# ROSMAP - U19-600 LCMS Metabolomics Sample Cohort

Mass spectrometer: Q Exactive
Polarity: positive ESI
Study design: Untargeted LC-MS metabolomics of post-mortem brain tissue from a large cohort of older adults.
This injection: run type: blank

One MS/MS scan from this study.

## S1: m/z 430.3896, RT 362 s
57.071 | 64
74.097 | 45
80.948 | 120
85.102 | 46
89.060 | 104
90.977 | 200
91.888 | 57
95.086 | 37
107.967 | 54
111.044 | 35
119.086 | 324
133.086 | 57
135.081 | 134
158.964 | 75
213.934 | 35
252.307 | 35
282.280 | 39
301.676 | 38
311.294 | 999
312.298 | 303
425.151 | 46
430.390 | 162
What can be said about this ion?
Tentative composition C25H52NO4+.
Peak formulas, by exact mass: m/z 430.390 C25H52NO4+ precursor; m/z 311.294 C20H39O2+; m/z 135.081 C9H11O+; m/z 119.086 C9H11+; m/z 85.102 C6H13+; m/z 74.097 C4H12N+; m/z 57.071 C4H9+
